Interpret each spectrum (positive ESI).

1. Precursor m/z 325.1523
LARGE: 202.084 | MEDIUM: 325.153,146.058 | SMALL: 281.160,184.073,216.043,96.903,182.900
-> Likely formula C17H22N2O3 ([M+Na]+, ion C17H22N2NaO3+). Estimated probability 0.73. Observed at 211 s.
Peak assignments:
  325.153: C17H22N2NaO3+ precursor
  202.084: C10H13NNaO2+ (loss of C7H9NO)
  146.058: C7H9NNaO+ (loss of C10H13NO2)

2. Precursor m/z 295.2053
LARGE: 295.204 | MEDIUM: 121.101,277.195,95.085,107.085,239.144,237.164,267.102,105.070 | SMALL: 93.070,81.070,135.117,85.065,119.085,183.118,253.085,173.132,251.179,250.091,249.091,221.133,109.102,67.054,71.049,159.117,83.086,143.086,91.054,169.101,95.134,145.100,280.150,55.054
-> [M+H-H2O]+ of C21H28O2; best candidate, uncertain: dydrogesterone, CC(=O)C1CCC2C3C=CC4=CC(=O)CCC4(C)C3CCC12C. Estimated probability 0.69. Observed at 214 s.
Ranked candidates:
  69% dydrogesterone, CC(=O)C1CCC2C3C=CC4=CC(=O)CCC4(C)C3CCC12C as [M+H-H2O]+
  5% CC(=O)C1CCC2C3CCc4cc(C)ccc4C3=CCC12C as [M+H]+
  5% C#CC#CC12CCCC=C1C1(C)CCC(=O)C(C)(C)C1CC2 as [M+H]+
  4% C=C1C=CC2(C)C(=C1)C(=C)CC1C2CCC2(C)C(=O)CCC12 as [M+H]+
  17% not listed
Peak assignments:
  295.204: C21H27O+ precursor
  277.195: C21H25+ (loss of H2O)
  251.179: C19H23+ (loss of C2H4O)
  237.164: C18H21+ (loss of C3H6O)
  221.133: C17H17+ (loss of C4H10O)
  183.118: C14H15+ (loss of C7H12O)
  173.132: C13H17+ (loss of C8H10O)
  169.101: C13H13+ (loss of C8H14O)
  159.117: C12H15+ (loss of C9H12O)
  145.100: C11H13+ (loss of C10H14O)
  143.086: C11H11+ (loss of C10H16O)
  135.117: C10H15+ (loss of C11H12O)
  121.101: C9H13+ (loss of C12H14O)
  119.085: C9H11+ (loss of C12H16O)
  109.102: C8H13+ (loss of C13H14O)
  107.085: C8H11+ (loss of C13H16O)
  105.070: C8H9+ (loss of C13H18O)
  95.085: C7H11+
  93.070: C7H9+
  91.054: C7H7+
  85.065: C5H9O+
  83.086: C6H11+
  81.070: C6H9+
  71.049: C4H7O+
  67.054: C5H7+
  55.054: C4H7+

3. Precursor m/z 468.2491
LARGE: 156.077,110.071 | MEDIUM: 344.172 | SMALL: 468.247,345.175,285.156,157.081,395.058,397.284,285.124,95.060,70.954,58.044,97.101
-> Ion formula probably C26H34N3O5+. The call may need more than this one scan. Estimated probability 0.77. Observed at 215 s.
Peak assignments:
  468.247: C26H34N3O5+ precursor
  344.172: C19H24N2O4+•
  156.077: C6H10N3O2+
  110.071: C5H8N3+

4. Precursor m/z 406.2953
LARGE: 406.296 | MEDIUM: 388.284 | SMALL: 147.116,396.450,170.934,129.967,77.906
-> Ion formula probably C24H40NO4+. Observed at 225 s.

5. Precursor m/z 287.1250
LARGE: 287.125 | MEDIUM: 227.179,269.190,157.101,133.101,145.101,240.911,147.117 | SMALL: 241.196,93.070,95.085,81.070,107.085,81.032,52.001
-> Ion formula probably C15H20NaO4+. Estimated probability 0.66. Observed at 240 s.
Peak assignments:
  287.125: C15H20NaO4+ precursor
  157.101: C12H13+ (loss of C3H7NaO4)
  147.117: C11H15+ (loss of C4H5NaO4)
  145.101: C11H13+ (loss of C4H7NaO4)
  133.101: C10H13+ (loss of C5H7NaO4)
  107.085: C8H11+ (loss of C7H9NaO4)
  95.085: C7H11+ (loss of C8H9NaO4)
  93.070: C7H9+ (loss of C8H11NaO4)
  81.070: C6H9+
  81.032: C3H6NaO+

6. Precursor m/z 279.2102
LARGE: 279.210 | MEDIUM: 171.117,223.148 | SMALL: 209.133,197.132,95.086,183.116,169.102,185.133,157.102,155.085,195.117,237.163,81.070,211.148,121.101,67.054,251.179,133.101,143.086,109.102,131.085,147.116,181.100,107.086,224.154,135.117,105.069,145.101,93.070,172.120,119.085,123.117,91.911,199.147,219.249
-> Ion formula probably C21H27+. Estimated probability 0.65. Observed at 241 s.
Peak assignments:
  279.210: C21H27+ precursor
  251.179: C19H23+ (loss of C2H4)
  237.163: C18H21+ (loss of C3H6)
  223.148: C17H19+ (loss of C4H8)
  211.148: C16H19+ (loss of C5H8)
  209.133: C16H17+ (loss of C5H10)
  199.147: C15H19+ (loss of C6H8)
  197.132: C15H17+ (loss of C6H10)
  195.117: C15H15+ (loss of C6H12)
  185.133: C14H17+ (loss of C7H10)
  183.116: C14H15+ (loss of C7H12)
  181.100: C14H13+ (loss of C7H14)
  171.117: C13H15+ (loss of C8H12)
  169.102: C13H13+ (loss of C8H14)
  157.102: C12H13+ (loss of C9H14)
  155.085: C12H11+ (loss of C9H16)
  147.116: C11H15+ (loss of C10H12)
  145.101: C11H13+ (loss of C10H14)
  143.086: C11H11+ (loss of C10H16)
  135.117: C10H15+ (loss of C11H12)
  133.101: C10H13+ (loss of C11H14)
  131.085: C10H11+ (loss of C11H16)
  123.117: C9H15+ (loss of C12H12)
  121.101: C9H13+ (loss of C12H14)
  119.085: C9H11+ (loss of C12H16)
  109.102: C8H13+ (loss of C13H14)
  107.086: C8H11+ (loss of C13H16)
  105.069: C8H9+ (loss of C13H18)
  95.086: C7H11+ (loss of C14H16)
  93.070: C7H9+ (loss of C14H18)
  81.070: C6H9+ (loss of C15H18)
  67.054: C5H7+

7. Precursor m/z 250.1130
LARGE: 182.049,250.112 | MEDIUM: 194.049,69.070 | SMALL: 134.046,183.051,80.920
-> [M+H]+ of C11H15N5S; best candidate, uncertain: N-(3-methylbut-2-enyl)-2-methylsulfanyl-7H-purin-6-amine, CSc1nc(NCC=C(C)C)c2[nH]cnc2n1. Estimated probability 0.62. Observed at 253 s.
Ranked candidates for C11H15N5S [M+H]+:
  62% N-(3-methylbut-2-enyl)-2-methylsulfanyl-7H-purin-6-amine, CSc1nc(NCC=C(C)C)c2[nH]cnc2n1
  38% not listed
Peak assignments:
  250.112: C11H16N5S+ precursor
  194.049: C7H8N5S+ (loss of C4H8)
  182.049: C6H8N5S+ (loss of C5H8)
  69.070: C5H9+ (loss of C6H7N5S)

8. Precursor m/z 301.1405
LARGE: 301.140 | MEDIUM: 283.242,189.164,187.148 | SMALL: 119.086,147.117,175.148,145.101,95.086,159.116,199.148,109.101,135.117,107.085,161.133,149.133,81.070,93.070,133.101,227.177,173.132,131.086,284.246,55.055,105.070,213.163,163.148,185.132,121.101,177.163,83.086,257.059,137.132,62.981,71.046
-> Ion formula probably C16H22NaO4+. This scan alone may not settle the call. Estimated probability 0.73. Observed at 258 s.
Peak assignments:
  301.140: C16H22NaO4+ precursor
  199.148: C15H19+ (loss of CH3NaO4)
  189.164: C14H21+ (loss of C2HNaO4)
  187.148: C14H19+ (loss of C2H3NaO4)
  185.132: C14H17+ (loss of C2H5NaO4)
  177.163: C13H21+ (loss of C3HNaO4)
  175.148: C13H19+ (loss of C3H3NaO4)
  173.132: C13H17+ (loss of C3H5NaO4)
  163.148: C12H19+ (loss of C4H3NaO4)
  161.133: C12H17+ (loss of C4H5NaO4)
  159.116: C12H15+ (loss of C4H7NaO4)
  149.133: C11H17+ (loss of C5H5NaO4)
  147.117: C11H15+ (loss of C5H7NaO4)
  145.101: C11H13+ (loss of C5H9NaO4)
  137.132: C10H17+ (loss of C6H5NaO4)
  135.117: C10H15+ (loss of C6H7NaO4)
  133.101: C10H13+ (loss of C6H9NaO4)
  131.086: C10H11+ (loss of C6H11NaO4)
  121.101: C9H13+ (loss of C7H9NaO4)
  119.086: C9H11+ (loss of C7H11NaO4)
  109.101: C8H13+ (loss of C8H9NaO4)
  107.085: C8H11+ (loss of C8H11NaO4)
  105.070: C8H9+ (loss of C8H13NaO4)
  95.086: C7H11+
  93.070: C7H9+
  83.086: C6H11+
  81.070: C6H9+
  55.055: C4H7+

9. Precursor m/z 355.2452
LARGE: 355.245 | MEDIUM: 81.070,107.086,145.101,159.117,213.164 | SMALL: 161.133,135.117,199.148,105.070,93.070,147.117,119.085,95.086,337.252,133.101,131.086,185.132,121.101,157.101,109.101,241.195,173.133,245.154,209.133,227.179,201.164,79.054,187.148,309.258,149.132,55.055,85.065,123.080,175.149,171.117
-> Ranked ion formulas (unconfirmed): C24H35S+, score 0.12; C18H36NaO5+, score 0.08. By mass alone: 173.133 C13H17+, 171.117 C13H15+, 161.133 C12H17+, 159.117 C12H15+, 157.101 C12H13+, 149.132 C11H17+, 147.117 C11H15+, 145.101 C11H13+, 135.117 C10H15+, 133.101 C10H13+, 131.086 C10H11+, 123.080 C8H11O+, 121.101 C9H13+, 119.085 C9H11+, 109.101 C8H13+, 107.086 C8H11+, 105.070 C8H9+, 95.086 C7H11+, 93.070 C7H9+, 85.065 C5H9O+, 81.070 C6H9+, 79.054 C6H7+, 55.055 C4H7+. Observed at 261 s.

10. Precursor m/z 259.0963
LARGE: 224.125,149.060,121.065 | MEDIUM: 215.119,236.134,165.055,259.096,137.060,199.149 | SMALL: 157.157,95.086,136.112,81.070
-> Composition C15H15O4+; not identified further. This scan alone may not settle the call. Estimated probability 0.98. Observed at 267 s.
Peak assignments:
  259.096: C15H15O4+ precursor
  165.055: C9H9O3+ (loss of C6H6O)
  149.060: C9H9O2+ (loss of C6H6O2)
  137.060: C8H9O2+ (loss of C7H6O2)
  121.065: C8H9O+ (loss of C7H6O3)
  95.086: C7H11+ (loss of C8H4O4)
  81.070: C6H9+ (loss of C9H6O4)

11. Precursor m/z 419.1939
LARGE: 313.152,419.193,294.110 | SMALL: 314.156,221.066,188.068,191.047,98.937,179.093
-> Ion formula probably C23H28N2NaO4+. Estimated probability 0.64. Observed at 268 s.
Peak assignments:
  419.193: C23H28N2NaO4+ precursor
  313.152: C16H22N2NaO3+ (loss of C7H6O)
  294.110: C16H17NNaO3+ (loss of C7H11NO)
  191.047: C12H8NaO+
  188.068: C9H11NNaO2+

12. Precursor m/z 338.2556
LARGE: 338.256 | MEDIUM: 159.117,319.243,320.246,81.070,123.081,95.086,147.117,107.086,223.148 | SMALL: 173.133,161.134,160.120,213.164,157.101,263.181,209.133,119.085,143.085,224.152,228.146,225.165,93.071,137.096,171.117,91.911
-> Composition C24H33O+; not identified further. Likely class: Steroids and steroid derivatives. The selected precursor is its M+1 isotope peak. Estimated probability 0.92. Observed at 273 s.

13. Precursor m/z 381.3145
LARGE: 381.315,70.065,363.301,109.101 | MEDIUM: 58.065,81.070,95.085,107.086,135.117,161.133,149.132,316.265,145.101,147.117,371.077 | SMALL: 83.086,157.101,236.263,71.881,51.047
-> By mass alone: 157.101 C12H13+, 149.132 C11H17+, 147.117 C11H15+, 145.101 C11H13+, 135.117 C10H15+, 109.101 C8H13+, 107.086 C8H11+, 95.085 C7H11+, 83.086 C6H11+, 81.070 C6H9+, 70.065 C4H8N+, 58.065 C3H8N+. Observed at 274 s.

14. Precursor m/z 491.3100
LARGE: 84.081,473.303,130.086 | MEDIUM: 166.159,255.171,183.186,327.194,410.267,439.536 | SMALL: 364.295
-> Ion formula probably C27H43N2O6+. This scan alone may not settle the call. Estimated probability 0.74. Observed at 279 s.
Peak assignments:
  410.267: C23H38O6+•
  255.171: C13H23N2O3+
  183.186: C11H23N2+
  166.159: C11H20N+
  130.086: C6H12NO2+
  84.081: C5H10N+

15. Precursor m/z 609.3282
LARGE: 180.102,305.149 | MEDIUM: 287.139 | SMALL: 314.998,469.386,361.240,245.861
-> Likely formula C33H44N4O7 ([M+H]+, ion C33H45N4O7+). Likely class: Tetrapyrroles and derivatives. Estimated probability 0.71. Observed at 280 s.
Ranked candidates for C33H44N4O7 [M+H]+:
  13% CCC1=C(C)C(Cc2[nH]c(Cc3[nH]c(CC4NC(=O)C(C)=C4CCO)c(C)c3CCC(=O)O)c(CCC(=O)O)c2C)NC1=O
  87% not listed
Peak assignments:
  305.149: C16H21N2O4+
  287.139: C16H19N2O3+
  180.102: C10H14NO2+

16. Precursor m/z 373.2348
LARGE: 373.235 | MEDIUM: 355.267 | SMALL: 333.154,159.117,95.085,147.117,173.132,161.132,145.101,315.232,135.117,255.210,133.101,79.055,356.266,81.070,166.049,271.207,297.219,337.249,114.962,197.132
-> Ion formula probably C21H34NaO4+. The call may need more than this one scan. Estimated probability 0.50. Observed at 287 s.
Peak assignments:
  373.235: C21H34NaO4+ precursor
  315.232: C21H31O2+ (loss of H3NaO2)
  297.219: C19H30NaO+ (loss of C2H4O3)
  255.210: C19H27+ (loss of C2H7NaO4)
  197.132: C15H17+ (loss of C6H17NaO4)
  173.132: C13H17+
  161.132: C12H17+
  159.117: C12H15+
  147.117: C11H15+
  145.101: C11H13+
  135.117: C10H15+
  133.101: C10H13+
  95.085: C7H11+
  81.070: C6H9+
  79.055: C6H7+

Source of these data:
Species: Rattus norvegicus
Mass spectrometer: Q Exactive
This injection: material: cecum; setting: site NY; method: C18 reverse phase, positive mode, Q Exactive; extract: 50% MeOH
Project: CMI - SEED - Cecum Metabolomics
